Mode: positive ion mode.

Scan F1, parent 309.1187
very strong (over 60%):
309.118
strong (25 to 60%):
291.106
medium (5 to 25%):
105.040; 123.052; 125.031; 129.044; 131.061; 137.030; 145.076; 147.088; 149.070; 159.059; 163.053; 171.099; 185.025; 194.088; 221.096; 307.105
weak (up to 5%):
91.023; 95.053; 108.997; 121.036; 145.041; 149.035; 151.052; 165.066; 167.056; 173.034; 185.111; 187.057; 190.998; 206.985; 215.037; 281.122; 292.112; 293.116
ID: Fragments with one fitting formula: 167.056 C6H7N4O2+, 145.076 C9H9N2+, 131.061 C8H7N2+. RT 0.3 min.

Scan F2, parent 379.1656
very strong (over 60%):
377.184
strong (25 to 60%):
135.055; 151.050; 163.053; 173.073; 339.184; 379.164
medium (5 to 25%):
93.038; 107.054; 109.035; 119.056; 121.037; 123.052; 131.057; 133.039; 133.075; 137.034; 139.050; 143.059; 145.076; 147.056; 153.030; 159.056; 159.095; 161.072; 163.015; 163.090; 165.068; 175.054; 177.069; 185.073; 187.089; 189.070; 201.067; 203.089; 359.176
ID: Fragments with one fitting formula: 153.030 C6H5N2O3+, 145.076 C9H9N2+, 139.050 C6H7N2O2+. RT 0.5 min.

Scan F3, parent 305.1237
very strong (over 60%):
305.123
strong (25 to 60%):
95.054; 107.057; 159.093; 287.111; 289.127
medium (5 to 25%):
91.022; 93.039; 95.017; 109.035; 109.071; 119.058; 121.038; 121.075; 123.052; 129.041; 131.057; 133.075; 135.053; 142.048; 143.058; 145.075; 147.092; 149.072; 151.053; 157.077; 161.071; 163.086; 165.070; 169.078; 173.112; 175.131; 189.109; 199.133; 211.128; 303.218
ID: Mass differences fit H2O to 287.111. Fragments with one fitting formula: 157.077 C10H9N2+, 147.092 C9H11N2+, 121.075 C7H9N2+. RT 0.6 min.

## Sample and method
Acquired on: maXis
Sample metadata: extract: dichloromethane-methanol (1:1); method: C18 reverse phase, ESI positive, maXis; run type: standard
Project: Sarcophyton coral samples from Palau
